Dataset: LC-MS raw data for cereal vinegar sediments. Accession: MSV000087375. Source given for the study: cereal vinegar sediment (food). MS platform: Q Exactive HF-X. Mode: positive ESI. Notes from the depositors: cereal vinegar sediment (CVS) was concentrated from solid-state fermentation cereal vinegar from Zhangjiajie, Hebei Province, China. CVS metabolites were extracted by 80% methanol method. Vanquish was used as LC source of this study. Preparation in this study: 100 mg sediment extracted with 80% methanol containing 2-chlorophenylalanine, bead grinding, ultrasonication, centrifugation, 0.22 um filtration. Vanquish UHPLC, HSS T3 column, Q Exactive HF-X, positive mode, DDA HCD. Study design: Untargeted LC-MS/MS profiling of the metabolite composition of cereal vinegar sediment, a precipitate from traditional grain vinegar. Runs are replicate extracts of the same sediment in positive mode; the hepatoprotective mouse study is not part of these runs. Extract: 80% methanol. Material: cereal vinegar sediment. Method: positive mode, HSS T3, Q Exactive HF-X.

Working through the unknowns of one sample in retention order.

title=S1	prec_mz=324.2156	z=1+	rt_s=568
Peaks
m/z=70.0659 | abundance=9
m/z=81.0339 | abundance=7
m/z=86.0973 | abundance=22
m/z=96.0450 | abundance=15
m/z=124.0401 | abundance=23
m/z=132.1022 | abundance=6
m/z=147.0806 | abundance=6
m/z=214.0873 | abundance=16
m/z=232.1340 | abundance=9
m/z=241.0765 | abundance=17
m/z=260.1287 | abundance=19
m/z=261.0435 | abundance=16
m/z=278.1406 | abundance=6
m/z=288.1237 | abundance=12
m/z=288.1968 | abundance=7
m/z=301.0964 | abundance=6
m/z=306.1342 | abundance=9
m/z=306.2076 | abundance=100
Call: Neutral losses: H2O to 306.2076. Likely formula C18H29NO4 ([M+H]+, ion C18H30NO4+). (p = 0.85)

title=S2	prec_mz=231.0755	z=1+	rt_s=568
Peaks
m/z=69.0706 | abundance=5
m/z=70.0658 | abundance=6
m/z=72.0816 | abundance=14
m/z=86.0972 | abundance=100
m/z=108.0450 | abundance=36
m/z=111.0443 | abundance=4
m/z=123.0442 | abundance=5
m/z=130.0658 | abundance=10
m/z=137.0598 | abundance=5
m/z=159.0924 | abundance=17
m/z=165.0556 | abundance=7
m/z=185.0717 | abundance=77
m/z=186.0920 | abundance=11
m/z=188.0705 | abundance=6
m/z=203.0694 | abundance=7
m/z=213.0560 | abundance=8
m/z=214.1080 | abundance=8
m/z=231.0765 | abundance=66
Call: Neutral losses: CH2O2 to 185.0717. Best ion formula, uncertain: C12H11N2O3+. This spectrum alone may not be enough to confirm it. (p = 0.72)

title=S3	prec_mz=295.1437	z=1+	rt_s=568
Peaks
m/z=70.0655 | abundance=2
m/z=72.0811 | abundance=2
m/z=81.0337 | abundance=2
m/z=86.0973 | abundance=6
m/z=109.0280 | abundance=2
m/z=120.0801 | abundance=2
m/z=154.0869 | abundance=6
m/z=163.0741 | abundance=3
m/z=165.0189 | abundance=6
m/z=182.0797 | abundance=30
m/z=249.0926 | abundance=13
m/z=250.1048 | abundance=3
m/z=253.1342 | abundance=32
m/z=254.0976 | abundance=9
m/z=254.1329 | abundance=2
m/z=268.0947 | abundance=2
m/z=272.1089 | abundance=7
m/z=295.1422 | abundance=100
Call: Neutral losses: C2H2O to 253.1342. Fragments with one fitting formula: 154.0869 C8H12NO2+, 86.0973 C5H12N+, 81.0337 C5H5O+, 72.0811 C4H10N+, 70.0655 C4H8N+. No formula scored well. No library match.

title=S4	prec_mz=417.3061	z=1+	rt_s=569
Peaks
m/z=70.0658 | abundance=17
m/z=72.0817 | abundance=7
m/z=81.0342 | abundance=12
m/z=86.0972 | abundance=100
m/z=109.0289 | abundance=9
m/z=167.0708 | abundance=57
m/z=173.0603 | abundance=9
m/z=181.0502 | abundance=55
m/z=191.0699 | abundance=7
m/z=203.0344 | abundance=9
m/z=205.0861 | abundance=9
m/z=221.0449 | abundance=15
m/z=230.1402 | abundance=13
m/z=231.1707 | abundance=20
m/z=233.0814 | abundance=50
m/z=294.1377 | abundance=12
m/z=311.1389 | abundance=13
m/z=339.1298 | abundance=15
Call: Fragments with one fitting formula: 109.0289 C6H5O2+, 86.0972 C5H12N+, 81.0342 C5H5O+, 70.0658 C4H8N+. No formula scored well. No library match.

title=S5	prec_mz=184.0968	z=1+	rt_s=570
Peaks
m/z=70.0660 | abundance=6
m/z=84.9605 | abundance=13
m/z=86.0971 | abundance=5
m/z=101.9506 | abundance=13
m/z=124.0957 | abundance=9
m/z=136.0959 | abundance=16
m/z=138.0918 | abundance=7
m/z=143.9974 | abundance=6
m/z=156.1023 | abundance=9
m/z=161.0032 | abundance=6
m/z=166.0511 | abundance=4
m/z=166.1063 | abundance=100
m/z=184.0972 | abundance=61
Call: Best ion formula, uncertain: C9H14NO3+. This ion alone may not settle the call.

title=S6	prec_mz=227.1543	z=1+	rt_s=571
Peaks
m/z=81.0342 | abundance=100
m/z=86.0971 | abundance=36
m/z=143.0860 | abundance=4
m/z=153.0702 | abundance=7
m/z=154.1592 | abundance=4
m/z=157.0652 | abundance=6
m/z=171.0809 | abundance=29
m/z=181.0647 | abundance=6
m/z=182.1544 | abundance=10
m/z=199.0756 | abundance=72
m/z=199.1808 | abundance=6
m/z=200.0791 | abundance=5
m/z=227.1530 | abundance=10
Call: Fragments with one fitting formula: 86.0971 C5H12N+. No formula scored well. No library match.

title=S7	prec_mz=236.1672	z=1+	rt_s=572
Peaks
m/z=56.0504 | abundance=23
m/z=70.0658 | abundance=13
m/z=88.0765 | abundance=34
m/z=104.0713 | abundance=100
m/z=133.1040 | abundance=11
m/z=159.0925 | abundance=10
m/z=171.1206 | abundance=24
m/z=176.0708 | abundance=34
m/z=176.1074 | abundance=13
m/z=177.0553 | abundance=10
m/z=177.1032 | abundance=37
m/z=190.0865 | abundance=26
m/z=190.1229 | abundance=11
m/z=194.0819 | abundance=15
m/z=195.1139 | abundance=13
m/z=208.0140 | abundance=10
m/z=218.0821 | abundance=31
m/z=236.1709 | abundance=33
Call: Fragments with one fitting formula: 104.0713 C4H10NO2+, 88.0765 C4H10NO+. No formula scored well. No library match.

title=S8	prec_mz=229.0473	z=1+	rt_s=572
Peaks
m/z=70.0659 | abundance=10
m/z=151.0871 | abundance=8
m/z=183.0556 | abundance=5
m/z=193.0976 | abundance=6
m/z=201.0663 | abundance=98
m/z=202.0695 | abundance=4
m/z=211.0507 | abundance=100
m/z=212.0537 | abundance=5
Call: Fragments with one fitting formula: 70.0659 C4H8N+. No formula scored well. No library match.
